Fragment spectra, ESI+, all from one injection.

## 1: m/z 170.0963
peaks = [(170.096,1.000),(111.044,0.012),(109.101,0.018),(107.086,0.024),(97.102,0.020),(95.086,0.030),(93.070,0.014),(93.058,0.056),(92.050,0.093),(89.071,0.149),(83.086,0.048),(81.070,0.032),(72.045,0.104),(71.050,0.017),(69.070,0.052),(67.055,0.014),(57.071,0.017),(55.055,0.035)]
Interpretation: Composition C12H12N+; not identified further. Elutes at 4 s.

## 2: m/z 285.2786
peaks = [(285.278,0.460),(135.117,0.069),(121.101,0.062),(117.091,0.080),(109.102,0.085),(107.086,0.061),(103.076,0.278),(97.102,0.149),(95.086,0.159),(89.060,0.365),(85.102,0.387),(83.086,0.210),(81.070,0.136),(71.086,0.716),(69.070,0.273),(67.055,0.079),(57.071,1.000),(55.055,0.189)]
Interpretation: [M+H]+ of C18H36O2; a weak lead is stearic acid, CCCCCCCCCCCCCCCCCC(=O)O or something close to it. Likely class: Fatty Acyls. Elutes at 4 s.
Annotated peaks: 55.055 C4H7+ | 57.071 C4H9+ | 67.055 C5H7+ | 69.070 C5H9+ | 71.086 C5H11+ | 81.070 C6H9+ | 83.086 C6H11+ | 85.102 C6H13+ | 95.086 C7H11+ | 97.102 C7H13+ | 103.076 C5H11O2+ | 107.086 C8H11+ | 109.102 C8H13+ | 117.091 C6H13O2+ | 121.101 C9H13+ | 135.117 C10H15+ | 285.278 C18H37O2+ precursor
Chance of each structure for C18H36O2 [M+H]+: stearic acid, CCCCCCCCCCCCCCCCCC(=O)O 51% | ethyl hexadecanoate, CCCCCCCCCCCCCCCC(=O)OCC 6% | none of these 43%

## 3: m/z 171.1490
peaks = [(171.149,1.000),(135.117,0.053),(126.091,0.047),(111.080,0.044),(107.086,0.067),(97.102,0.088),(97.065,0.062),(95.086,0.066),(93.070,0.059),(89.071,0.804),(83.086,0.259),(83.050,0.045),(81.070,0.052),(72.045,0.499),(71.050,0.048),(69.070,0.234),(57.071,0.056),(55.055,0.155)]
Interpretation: [M+H]+ of C9H18N2O; a weak lead is 3-Cyclohexyl-1,1-dimethylurea, CN(C)C(=O)NC1CCCCC1 or something close to it. Elutes at 4 s.
Annotated peaks: 55.055 C4H7+ | 57.071 C4H9+ | 69.070 C5H9+ | 71.050 C4H7O+ | 72.045 C3H6NO+ (loss of C6H13N) | 81.070 C6H9+ (loss of C3H10N2O) | 83.050 C5H7O+ (loss of C4H12N2) | 83.086 C6H11+ (loss of C3H8N2O) | 89.071 C3H9N2O+ (loss of C6H10) | 93.070 C7H9+ (loss of C2H10N2O) | 95.086 C7H11+ (loss of C2H8N2O) | 97.065 C6H9O+ (loss of C3H10N2) | 97.102 C7H13+ (loss of C2H6N2O) | 107.086 C8H11+ (loss of CH8N2O) | 111.080 C7H11O+ (loss of C2H8N2) | 126.091 C7H12NO+ (loss of C2H7N) | 171.149 C9H19N2O+ precursor
Chance of each structure for C9H18N2O [M+H]+: 3-Cyclohexyl-1,1-dimethylurea, CN(C)C(=O)NC1CCCCC1 44% | none of these 56%

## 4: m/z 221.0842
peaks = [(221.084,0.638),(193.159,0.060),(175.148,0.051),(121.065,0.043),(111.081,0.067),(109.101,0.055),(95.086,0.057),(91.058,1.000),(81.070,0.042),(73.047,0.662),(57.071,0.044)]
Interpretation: Small ions: 111.081 C7H11O+, 109.101 C8H13+, 95.086 C7H11+. Formula: undetermined. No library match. Elutes at 4 s.

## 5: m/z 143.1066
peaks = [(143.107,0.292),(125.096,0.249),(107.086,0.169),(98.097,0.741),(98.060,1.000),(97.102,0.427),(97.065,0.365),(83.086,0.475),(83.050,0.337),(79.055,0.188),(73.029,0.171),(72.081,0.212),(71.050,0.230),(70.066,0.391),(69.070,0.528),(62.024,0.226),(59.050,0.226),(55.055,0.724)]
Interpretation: Losses from the precursor: H2O to 125.096, CH2O2 to 97.102, C2H6O to 97.065, C2H4O2 to 83.086. Small ions: 98.097 C6H12N+, 98.060 C5H8NO+, 97.102 C7H13+, 97.065 C6H9O+, 83.086 C6H11+, 83.050 C5H7O+, 73.029 C3H5O2+, 72.081 C4H10N+, 71.050 C4H7O+, 70.066 C4H8N+, 69.070 C5H9+. Commonly read as 70.066 (proline immonium), though other structures fit. Formula: undetermined. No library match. Elutes at 5 s.

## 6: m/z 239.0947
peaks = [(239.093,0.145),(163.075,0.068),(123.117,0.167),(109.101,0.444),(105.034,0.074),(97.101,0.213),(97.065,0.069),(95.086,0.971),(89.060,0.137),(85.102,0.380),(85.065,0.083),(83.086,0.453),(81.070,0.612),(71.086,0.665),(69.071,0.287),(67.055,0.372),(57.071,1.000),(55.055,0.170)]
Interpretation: Small ions: 123.117 C9H15+, 109.101 C8H13+, 97.101 C7H13+, 97.065 C6H9O+, 95.086 C7H11+, 89.060 C4H9O2+, 85.102 C6H13+, 85.065 C5H9O+, 83.086 C6H11+, 81.070 C6H9+, 71.086 C5H11+, 69.071 C5H9+, 67.055 C5H7+. Formula: undetermined. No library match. Elutes at 5 s.

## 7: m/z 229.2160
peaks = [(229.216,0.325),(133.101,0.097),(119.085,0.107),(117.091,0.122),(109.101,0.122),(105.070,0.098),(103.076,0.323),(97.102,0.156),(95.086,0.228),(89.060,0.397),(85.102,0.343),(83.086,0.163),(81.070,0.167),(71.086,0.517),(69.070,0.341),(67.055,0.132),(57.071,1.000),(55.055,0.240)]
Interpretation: [M+H]+ of C14H28O2; a weak lead is Myristic acid, CCCCCCCCCCCCCC(=O)O or something close to it. Elutes at 6 s.
Annotated peaks: 55.055 C4H7+ | 57.071 C4H9+ | 67.055 C5H7+ | 69.070 C5H9+ | 71.086 C5H11+ | 81.070 C6H9+ | 83.086 C6H11+ | 85.102 C6H13+ | 95.086 C7H11+ | 97.102 C7H13+ | 103.076 C5H11O2+ | 109.101 C8H13+ | 117.091 C6H13O2+ | 229.216 C14H29O2+ precursor
Chance of each structure for C14H28O2 [M+H]+: Myristic acid, CCCCCCCCCCCCCC(=O)O 30% | none of these 70%

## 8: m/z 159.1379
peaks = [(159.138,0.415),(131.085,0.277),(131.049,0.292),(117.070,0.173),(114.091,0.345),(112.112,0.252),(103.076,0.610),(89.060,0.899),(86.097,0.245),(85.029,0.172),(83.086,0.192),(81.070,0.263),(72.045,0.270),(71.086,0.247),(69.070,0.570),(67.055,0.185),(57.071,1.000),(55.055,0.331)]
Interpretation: Losses from the precursor: C4H8 to 103.076. Small ions: 114.091 C6H12NO+, 112.112 C7H14N+, 103.076 C5H11O2+, 89.060 C4H9O2+, 86.097 C5H12N+, 83.086 C6H11+, 71.086 C5H11+, 69.070 C5H9+, 57.071 C4H9+. Commonly read as 89.060 (polyethylene glycol unit), 86.097 (leucine or isoleucine immonium), though other structures fit. Formula: undetermined. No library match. Elutes at 6 s.

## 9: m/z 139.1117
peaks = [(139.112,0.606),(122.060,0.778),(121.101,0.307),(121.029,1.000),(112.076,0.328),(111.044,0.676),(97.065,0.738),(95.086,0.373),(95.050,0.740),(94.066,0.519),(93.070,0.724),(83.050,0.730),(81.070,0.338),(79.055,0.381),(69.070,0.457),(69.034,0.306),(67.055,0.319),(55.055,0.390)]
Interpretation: Losses from the precursor: H2O to 121.101, C3H6 to 97.065, C2H6O to 93.070, C4H8 to 83.050. Small ions: 121.101 C9H13+, 97.065 C6H9O+, 95.086 C7H11+, 95.050 C6H7O+, 94.066 C6H8N+, 93.070 C7H9+, 83.050 C5H7O+, 81.070 C6H9+, 79.055 C6H7+, 69.070 C5H9+, 69.034 C4H5O+, 67.055 C5H7+. Formula: undetermined. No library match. Elutes at 7 s.

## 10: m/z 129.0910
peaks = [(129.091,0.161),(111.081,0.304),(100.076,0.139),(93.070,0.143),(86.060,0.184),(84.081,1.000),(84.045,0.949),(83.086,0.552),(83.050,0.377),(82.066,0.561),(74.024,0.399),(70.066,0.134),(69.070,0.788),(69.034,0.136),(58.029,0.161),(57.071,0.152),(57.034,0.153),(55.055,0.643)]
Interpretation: Losses from the precursor: H2O to 111.081, CH2O2 to 83.086, C2H6O to 83.050, C2H4O2 to 69.070. Small ions: 111.081 C7H11O+, 100.076 C5H10NO+, 86.060 C4H8NO+, 84.081 C5H10N+, 84.045 C4H6NO+, 83.086 C6H11+, 83.050 C5H7O+, 82.066 C5H8N+, 70.066 C4H8N+, 69.070 C5H9+, 69.034 C4H5O+, 58.029 C2H4NO+, 57.034 C3H5O+. Commonly read as 84.081 (lysine or pipecolate immonium), 84.045 (glutamate or glutamine fragment), though other structures fit. Formula: undetermined. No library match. Elutes at 7 s.

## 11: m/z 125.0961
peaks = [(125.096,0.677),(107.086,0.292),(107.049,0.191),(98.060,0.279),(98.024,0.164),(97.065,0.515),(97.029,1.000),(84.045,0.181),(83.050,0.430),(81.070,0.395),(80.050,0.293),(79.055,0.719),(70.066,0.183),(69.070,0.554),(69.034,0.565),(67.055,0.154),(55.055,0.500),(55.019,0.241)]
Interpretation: Losses from the precursor: C2H4 to 97.065, C3H6 to 83.050, C2H6O to 79.055, C4H8 to 69.034. Small ions: 107.086 C8H11+, 97.065 C6H9O+, 83.050 C5H7O+, 81.070 C6H9+, 80.050 C5H6N+, 79.055 C6H7+, 70.066 C4H8N+, 69.070 C5H9+, 69.034 C4H5O+, 67.055 C5H7+, 55.055 C4H7+, 55.019 C3H3O+. Commonly read as 70.066 (proline immonium), though other structures fit. Formula: undetermined. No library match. Elutes at 7 s.

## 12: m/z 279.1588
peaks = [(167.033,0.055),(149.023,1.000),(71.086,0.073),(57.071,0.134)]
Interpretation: [M+H]+ of C16H22O4; a weak lead is Dibutyl phthalate, CCCCOC(=O)c1ccccc1C(=O)OCCCC or something close to it. Elutes at 7 s.
Annotated peaks: 57.071 C4H9+ | 71.086 C5H11+ | 149.023 C8H5O3+ | 167.033 C8H7O4+
Chance of each structure for C16H22O4 [M+H]+: Dibutyl phthalate, CCCCOC(=O)c1ccccc1C(=O)OCCCC 66% | Diisobutyl phthalate, CC(C)COC(=O)c1ccccc1C(=O)OCC(C)C 8% | none of these 26%

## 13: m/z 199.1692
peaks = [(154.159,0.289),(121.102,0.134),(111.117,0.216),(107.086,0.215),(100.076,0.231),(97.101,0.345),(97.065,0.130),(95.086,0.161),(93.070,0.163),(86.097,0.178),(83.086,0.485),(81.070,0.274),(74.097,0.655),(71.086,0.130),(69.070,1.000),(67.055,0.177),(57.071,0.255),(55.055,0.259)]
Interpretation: Small ions: 154.159 C10H20N+, 111.117 C8H15+, 97.101 C7H13+, 97.065 C6H9O+, 95.086 C7H11+, 83.086 C6H11+, 81.070 C6H9+, 71.086 C5H11+, 69.070 C5H9+, 67.055 C5H7+, 57.071 C4H9+, 55.055 C4H7+. Formula: undetermined. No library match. Elutes at 8 s.

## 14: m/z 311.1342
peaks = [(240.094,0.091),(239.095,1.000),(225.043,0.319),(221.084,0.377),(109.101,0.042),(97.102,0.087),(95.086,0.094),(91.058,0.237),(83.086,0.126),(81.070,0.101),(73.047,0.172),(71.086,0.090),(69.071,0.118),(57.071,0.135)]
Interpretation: Likely siloxane background ion. Elutes at 8 s.

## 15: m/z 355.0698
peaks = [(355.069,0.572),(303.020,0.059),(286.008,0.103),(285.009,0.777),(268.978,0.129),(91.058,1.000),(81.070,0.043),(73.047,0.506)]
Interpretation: Likely siloxane background ion. Elutes at 8 s.

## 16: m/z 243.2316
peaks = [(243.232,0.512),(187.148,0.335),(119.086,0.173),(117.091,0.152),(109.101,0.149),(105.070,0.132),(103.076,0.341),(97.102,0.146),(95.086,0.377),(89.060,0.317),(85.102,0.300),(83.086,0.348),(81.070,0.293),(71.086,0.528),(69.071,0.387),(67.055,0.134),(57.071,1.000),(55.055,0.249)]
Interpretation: Ion C15H31O2+, likely [M+H]+ of C15H30O2; structure open. Elutes at 9 s.
Annotated peaks: 55.055 C4H7+ | 57.071 C4H9+ | 67.055 C5H7+ | 69.071 C5H9+ | 71.086 C5H11+ | 81.070 C6H9+ | 83.086 C6H11+ | 85.102 C6H13+ | 95.086 C7H11+ | 97.102 C7H13+ | 103.076 C5H11O2+ | 109.101 C8H13+ | 117.091 C6H13O2+ | 243.232 C15H31O2+ precursor
Chance of each structure for C15H30O2 [M+H]+: Pentadecanoic acid, CCCCCCCCCCCCCCC(=O)O 12% | Methyl tetradecanoate, CCCCCCCCCCCCCC(=O)OC 4% | none of these 84%

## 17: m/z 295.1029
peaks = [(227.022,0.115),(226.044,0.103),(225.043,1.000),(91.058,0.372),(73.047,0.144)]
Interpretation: Likely siloxane background ion. Elutes at 9 s.

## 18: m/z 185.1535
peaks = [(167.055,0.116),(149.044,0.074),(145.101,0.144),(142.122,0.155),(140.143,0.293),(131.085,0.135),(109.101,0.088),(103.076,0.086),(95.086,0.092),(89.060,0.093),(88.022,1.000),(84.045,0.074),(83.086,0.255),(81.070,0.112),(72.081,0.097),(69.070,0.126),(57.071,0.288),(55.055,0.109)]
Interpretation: Ion C11H21O2+, likely [M+H]+ of C11H20O2; structure open. Some main peaks are unassigned, so the spectrum may be mixed. Elutes at 9 s.

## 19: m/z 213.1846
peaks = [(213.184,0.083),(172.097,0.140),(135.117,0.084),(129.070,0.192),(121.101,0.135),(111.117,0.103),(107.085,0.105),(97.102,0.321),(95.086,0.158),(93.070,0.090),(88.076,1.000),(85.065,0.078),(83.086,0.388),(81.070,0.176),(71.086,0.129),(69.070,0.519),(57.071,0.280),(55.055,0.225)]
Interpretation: Composition C13H25O2+; not identified further. Elutes at 9 s.
Annotated peaks: 55.055 C4H7+ | 57.071 C4H9+ | 69.070 C5H9+ | 71.086 C5H11+ | 81.070 C6H9+ | 83.086 C6H11+ | 85.065 C5H9O+ | 93.070 C7H9+ | 95.086 C7H11+ | 97.102 C7H13+ | 107.085 C8H11+ | 111.117 C8H15+ | 135.117 C10H15+ (loss of C3H10O2) | 213.184 C13H25O2+ precursor

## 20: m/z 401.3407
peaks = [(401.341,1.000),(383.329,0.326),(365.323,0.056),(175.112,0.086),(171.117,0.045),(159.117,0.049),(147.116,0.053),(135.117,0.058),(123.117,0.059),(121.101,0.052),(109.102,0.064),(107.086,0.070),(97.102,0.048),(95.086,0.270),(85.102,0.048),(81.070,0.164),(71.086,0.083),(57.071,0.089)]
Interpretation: Composition C27H45O2+; not identified further. Elutes at 10 s.
Annotated peaks: 57.071 C4H9+ | 71.086 C5H11+ | 81.070 C6H9+ | 85.102 C6H13+ | 95.086 C7H11+ | 97.102 C7H13+ | 107.086 C8H11+ | 109.102 C8H13+ | 121.101 C9H13+ | 123.117 C9H15+ | 135.117 C10H15+ | 147.116 C11H15+ | 159.117 C12H15+ | 171.117 C13H15+ | 175.112 C12H15O+ | 401.341 C27H45O2+ precursor

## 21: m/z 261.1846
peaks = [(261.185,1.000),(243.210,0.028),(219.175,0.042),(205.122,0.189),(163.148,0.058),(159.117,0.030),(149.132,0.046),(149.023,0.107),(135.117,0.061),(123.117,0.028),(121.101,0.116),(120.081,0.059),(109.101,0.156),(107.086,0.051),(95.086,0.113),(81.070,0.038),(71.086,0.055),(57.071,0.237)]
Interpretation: Losses from the precursor: C2H2O to 219.175, C4H8 to 205.122. Small ions: 159.117 C12H15+, 149.132 C11H17+, 135.117 C10H15+, 123.117 C9H15+, 121.101 C9H13+, 109.101 C8H13+, 107.086 C8H11+, 95.086 C7H11+, 81.070 C6H9+, 71.086 C5H11+. Formula: undetermined. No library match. Elutes at 10 s.

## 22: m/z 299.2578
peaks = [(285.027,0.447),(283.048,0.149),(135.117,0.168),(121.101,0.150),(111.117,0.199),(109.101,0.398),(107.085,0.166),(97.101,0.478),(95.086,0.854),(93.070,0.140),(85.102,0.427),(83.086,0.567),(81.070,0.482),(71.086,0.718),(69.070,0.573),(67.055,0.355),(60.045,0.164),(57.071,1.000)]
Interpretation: Likely the lipid MG 15:0 (C18H36O4, [M+H-H2O]+). Elutes at 12 s.
Annotated peaks: 57.071 C4H9+ | 67.055 C5H7+ | 69.070 C5H9+ | 71.086 C5H11+ | 81.070 C6H9+ | 83.086 C6H11+ | 85.102 C6H13+ | 93.070 C7H9+ | 95.086 C7H11+ | 97.101 C7H13+ | 107.085 C8H11+ | 109.101 C8H13+ | 111.117 C8H15+ | 121.101 C9H13+ | 135.117 C10H15+

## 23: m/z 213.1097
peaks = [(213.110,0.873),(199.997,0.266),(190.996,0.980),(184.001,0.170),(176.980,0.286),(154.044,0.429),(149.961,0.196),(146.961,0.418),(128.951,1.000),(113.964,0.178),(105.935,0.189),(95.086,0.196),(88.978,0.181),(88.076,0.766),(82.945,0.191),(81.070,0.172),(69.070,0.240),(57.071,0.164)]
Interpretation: Tentative composition C9H18NaO4+. This ion alone may not settle the call. Some main peaks are unassigned, so the spectrum may be mixed. Elutes at 15 s.

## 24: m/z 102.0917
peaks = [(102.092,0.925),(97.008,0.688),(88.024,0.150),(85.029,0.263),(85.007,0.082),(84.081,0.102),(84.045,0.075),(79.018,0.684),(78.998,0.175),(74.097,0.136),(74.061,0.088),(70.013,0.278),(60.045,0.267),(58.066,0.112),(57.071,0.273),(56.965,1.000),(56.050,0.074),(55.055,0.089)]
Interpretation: Composition C5H12NO+; not identified further. Some main peaks are unassigned, so the spectrum may be mixed. Elutes at 16 s.

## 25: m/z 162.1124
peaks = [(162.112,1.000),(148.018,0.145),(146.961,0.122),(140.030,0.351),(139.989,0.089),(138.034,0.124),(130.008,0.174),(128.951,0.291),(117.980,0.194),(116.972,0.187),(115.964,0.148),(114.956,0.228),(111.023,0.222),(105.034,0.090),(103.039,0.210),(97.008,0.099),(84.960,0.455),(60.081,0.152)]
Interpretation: Composition C7H16NO3+; not identified further. Some main peaks are unassigned, so the spectrum may be mixed. Elutes at 16 s.

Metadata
Instrument: Q Exactive
Sample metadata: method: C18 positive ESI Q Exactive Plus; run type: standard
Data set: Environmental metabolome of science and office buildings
Tags: built environment
